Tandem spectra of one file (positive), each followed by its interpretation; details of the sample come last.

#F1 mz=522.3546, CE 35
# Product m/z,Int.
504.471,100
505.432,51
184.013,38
Tentative composition C26H53NO7P+. This scan alone may not settle the call. Some main peaks are unassigned, so the spectrum may be mixed. Observed at 5588 s.

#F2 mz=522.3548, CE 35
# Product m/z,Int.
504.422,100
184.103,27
Tentative composition C26H53NO7P+. This scan alone may not settle the call. Some main peaks are unassigned, so the spectrum may be mixed. Observed at 5580 s.

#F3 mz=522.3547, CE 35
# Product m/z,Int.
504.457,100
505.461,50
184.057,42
Tentative composition C26H53NO7P+. This scan alone may not settle the call. Some main peaks are unassigned, so the spectrum may be mixed. Observed at 5585 s.

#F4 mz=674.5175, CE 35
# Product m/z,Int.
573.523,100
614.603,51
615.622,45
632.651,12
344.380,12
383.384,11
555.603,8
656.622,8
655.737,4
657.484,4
Likely inorganic or metal-containing ion. Estimated probability 0.65. Observed at 5570 s.

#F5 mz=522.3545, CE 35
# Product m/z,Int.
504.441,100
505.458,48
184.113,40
Tentative composition C26H53NO7P+. This scan alone may not settle the call. Some main peaks are unassigned, so the spectrum may be mixed. Observed at 5574 s.

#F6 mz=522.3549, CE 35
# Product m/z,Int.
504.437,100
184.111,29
Tentative composition C26H53NO7P+. This scan alone may not settle the call. Some main peaks are unassigned, so the spectrum may be mixed. Observed at 5563 s.

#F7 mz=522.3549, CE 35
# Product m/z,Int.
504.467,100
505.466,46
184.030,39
Tentative composition C26H53NO7P+. This scan alone may not settle the call. Some main peaks are unassigned, so the spectrum may be mixed. Observed at 5595 s.

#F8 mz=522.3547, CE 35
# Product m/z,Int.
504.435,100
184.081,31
Tentative composition C26H53NO7P+. This scan alone may not settle the call. Some main peaks are unassigned, so the spectrum may be mixed. Observed at 5569 s.

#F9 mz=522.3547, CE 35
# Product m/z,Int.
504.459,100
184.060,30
Tentative composition C26H53NO7P+. This scan alone may not settle the call. Some main peaks are unassigned, so the spectrum may be mixed. Observed at 5584 s.

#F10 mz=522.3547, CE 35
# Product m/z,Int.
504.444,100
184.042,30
Tentative composition C26H53NO7P+. Some main peaks are unassigned, so the spectrum may be mixed. Observed at 5571 s.

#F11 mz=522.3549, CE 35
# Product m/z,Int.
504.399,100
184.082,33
Tentative composition C26H53NO7P+. This scan alone may not settle the call. Some main peaks are unassigned, so the spectrum may be mixed. Observed at 5565 s.

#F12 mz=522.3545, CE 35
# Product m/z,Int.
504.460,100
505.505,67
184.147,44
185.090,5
Tentative composition C26H53NO7P+. This scan alone may not settle the call. Some main peaks are unassigned, so the spectrum may be mixed. Observed at 5594 s.

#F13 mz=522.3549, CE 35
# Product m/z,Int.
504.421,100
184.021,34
Tentative composition C26H53NO7P+. This scan alone may not settle the call. Some main peaks are unassigned, so the spectrum may be mixed. Observed at 5594 s.

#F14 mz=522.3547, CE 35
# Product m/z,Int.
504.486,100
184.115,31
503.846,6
Tentative composition C26H53NO7P+. This scan alone may not settle the call. Some main peaks are unassigned, so the spectrum may be mixed. Observed at 5567 s.

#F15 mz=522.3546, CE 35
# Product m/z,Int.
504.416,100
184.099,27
Tentative composition C26H53NO7P+. This scan alone may not settle the call. Some main peaks are unassigned, so the spectrum may be mixed. Observed at 5577 s.

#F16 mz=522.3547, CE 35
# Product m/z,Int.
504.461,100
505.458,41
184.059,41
Tentative composition C26H53NO7P+. This scan alone may not settle the call. Some main peaks are unassigned, so the spectrum may be mixed. Observed at 5579 s.

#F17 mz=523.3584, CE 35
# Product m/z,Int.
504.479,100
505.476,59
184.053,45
Tentative composition C26H53NO7P+. The selected precursor is its M+1 isotope peak. Observed at 5576 s.

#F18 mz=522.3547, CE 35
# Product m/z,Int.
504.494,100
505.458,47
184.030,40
Tentative composition C26H53NO7P+. This scan alone may not settle the call. Some main peaks are unassigned, so the spectrum may be mixed. Observed at 5572 s.

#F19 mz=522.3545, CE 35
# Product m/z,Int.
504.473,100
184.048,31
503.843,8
Tentative composition C26H53NO7P+. This scan alone may not settle the call. Some main peaks are unassigned, so the spectrum may be mixed. Observed at 5573 s.

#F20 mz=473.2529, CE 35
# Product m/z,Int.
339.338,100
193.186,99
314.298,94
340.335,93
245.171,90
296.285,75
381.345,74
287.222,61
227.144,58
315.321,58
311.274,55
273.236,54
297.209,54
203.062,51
Tentative composition C27H37O7+. Some main peaks are unassigned, so the spectrum may be mixed. Observed at 5595 s.

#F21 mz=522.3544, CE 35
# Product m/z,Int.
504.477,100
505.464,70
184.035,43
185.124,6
Tentative composition C26H53NO7P+. This scan alone may not settle the call. Some main peaks are unassigned, so the spectrum may be mixed. Observed at 5583 s.

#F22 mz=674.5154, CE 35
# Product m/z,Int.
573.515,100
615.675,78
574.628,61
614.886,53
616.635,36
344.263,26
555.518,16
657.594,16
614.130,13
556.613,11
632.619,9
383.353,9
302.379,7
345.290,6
Likely inorganic or metal-containing ion. Estimated probability 0.65. Observed at 5566 s.

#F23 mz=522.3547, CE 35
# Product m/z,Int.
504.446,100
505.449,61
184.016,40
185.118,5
Tentative composition C26H53NO7P+. This scan alone may not settle the call. Some main peaks are unassigned, so the spectrum may be mixed. Observed at 5586 s.

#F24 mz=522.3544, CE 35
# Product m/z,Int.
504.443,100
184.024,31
Tentative composition C26H53NO7P+. This scan alone may not settle the call. Some main peaks are unassigned, so the spectrum may be mixed. Observed at 5582 s.

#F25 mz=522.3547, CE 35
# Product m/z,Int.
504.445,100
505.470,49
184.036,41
Tentative composition C26H53NO7P+. Some main peaks are unassigned, so the spectrum may be mixed. Observed at 5590 s.

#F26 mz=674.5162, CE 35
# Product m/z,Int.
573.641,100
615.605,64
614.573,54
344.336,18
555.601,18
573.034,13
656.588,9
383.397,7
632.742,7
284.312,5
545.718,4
Likely inorganic or metal-containing ion. Estimated probability 0.65. Observed at 5563 s.

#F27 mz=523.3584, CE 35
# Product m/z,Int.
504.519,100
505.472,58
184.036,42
Tentative composition C26H53NO7P+. The selected precursor is its M+1 isotope peak. Observed at 5581 s.

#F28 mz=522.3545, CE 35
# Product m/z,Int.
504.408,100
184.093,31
Tentative composition C26H53NO7P+. This scan alone may not settle the call. Some main peaks are unassigned, so the spectrum may be mixed. Observed at 5575 s.

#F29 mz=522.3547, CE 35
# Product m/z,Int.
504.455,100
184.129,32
Tentative composition C26H53NO7P+. This scan alone may not settle the call. Some main peaks are unassigned, so the spectrum may be mixed. Observed at 5579 s.

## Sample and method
Listed for the study as a whole: Petroselinum crispum, blank sample
MS platform: LTQ-FT (Thermo Fisher Scientific)
This injection: treatment: cultivation shelf grown; cultivar: Paramount; organism: Petroselinum crispum; tissue: root
Project: LC-MS analysis of parsley
Repository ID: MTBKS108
